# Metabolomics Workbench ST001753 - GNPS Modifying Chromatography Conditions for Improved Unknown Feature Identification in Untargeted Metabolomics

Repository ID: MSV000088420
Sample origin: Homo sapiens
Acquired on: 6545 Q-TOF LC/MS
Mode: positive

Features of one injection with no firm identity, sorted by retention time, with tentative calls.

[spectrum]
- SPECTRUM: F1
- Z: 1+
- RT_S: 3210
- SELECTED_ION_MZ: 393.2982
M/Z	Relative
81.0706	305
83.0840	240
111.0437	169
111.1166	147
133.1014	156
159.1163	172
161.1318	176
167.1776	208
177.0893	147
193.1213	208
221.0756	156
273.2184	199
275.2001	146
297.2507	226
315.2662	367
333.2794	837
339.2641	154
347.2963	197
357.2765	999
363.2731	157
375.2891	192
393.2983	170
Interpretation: Tentative composition C24H41O4+.
Peak formulas, by exact mass: 81.0706: C6H9+ | 111.0437: C6H7O2+ | 111.1166: C8H15+ | 133.1014: C10H13+ | 159.1163: C12H15+ | 161.1318: C12H17+ | 193.1213: C12H17O2+ | 275.2001: C18H27O2+ | 315.2662: C22H35O+ (C2H6O3 lost) | 333.2794: C22H37O2+ (C2H4O2 lost) | 357.2765: C24H37O2+ (2 H2O lost) | 375.2891: C24H39O3+ (H2O lost) | 393.2983: C24H41O4+ (precursor)

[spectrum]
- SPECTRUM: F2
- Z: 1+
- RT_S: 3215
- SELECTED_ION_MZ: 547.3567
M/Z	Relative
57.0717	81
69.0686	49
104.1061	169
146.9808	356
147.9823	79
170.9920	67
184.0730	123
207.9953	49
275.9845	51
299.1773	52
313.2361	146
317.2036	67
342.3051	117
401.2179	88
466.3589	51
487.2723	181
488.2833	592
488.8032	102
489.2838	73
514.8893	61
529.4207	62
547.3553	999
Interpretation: Neutral losses: C3H9N to 488.2833. By mass alone: 104.1061 C5H14NO+. Commonly read as 104.1061 (choline), though other structures fit.

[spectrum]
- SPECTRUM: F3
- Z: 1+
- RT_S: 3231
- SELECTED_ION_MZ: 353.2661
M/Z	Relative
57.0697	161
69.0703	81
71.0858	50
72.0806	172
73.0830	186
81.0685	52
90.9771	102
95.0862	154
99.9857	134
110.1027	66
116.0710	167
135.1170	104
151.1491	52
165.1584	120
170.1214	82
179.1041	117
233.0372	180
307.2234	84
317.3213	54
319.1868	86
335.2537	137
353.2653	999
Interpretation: Neutral losses: C2H6O to 307.2234. By mass alone: 135.1170 C10H15+, 116.0710 C5H10NO2+, 95.0862 C7H11+, 72.0806 C4H10N+, 71.0858 C5H11+, 69.0703 C5H9+, 57.0697 C4H9+.

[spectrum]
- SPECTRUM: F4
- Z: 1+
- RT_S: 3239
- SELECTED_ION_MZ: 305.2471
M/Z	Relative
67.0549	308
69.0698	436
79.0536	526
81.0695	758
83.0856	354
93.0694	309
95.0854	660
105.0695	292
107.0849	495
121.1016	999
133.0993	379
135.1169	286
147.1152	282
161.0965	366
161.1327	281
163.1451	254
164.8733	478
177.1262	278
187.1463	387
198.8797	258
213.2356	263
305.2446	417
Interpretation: A weak lead: FA 20:4, C20H32O2, [M+H]+.
Peak formulas, by exact mass: 67.0549: C5H7+ | 69.0698: C5H9+ | 79.0536: C6H7+ | 81.0695: C6H9+ | 83.0856: C6H11+ | 93.0694: C7H9+ | 95.0854: C7H11+ | 105.0695: C8H9+ | 107.0849: C8H11+ | 121.1016: C9H13+ | 135.1169: C10H15+ | 161.0965: C11H13O+ | 161.1327: C12H17+ | 177.1262: C12H17O+ | 305.2446: C20H33O2+ (precursor)

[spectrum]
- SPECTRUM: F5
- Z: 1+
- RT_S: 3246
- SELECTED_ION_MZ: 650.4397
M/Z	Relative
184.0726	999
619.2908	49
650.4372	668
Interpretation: Ion C33H65NO9P+, likely [M+H]+ of C33H64NO9P; structure open.
Peak formulas, by exact mass: 184.0726: C5H15NO4P+ | 650.4372: C33H65NO9P+ (precursor)

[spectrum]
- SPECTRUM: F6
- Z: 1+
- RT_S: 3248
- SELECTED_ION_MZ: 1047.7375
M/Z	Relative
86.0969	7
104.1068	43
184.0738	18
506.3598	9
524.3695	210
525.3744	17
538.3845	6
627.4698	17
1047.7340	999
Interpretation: The ion is C52H109N2O14P2+.

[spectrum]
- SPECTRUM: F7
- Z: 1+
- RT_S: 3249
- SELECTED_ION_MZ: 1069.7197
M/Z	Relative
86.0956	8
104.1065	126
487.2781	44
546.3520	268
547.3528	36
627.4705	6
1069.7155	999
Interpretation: The ion is C52H108N2NaO14P2+.

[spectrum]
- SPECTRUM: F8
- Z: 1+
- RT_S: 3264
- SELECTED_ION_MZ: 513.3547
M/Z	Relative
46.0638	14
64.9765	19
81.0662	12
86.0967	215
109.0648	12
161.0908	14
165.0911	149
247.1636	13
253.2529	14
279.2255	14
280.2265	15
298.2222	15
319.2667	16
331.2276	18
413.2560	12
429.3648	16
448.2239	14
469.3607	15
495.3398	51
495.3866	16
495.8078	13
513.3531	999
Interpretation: By mass alone: 109.0648 C7H9O+, 86.0967 C5H12N+. Commonly read as 86.0967 (leucine or isoleucine immonium), though other structures fit.
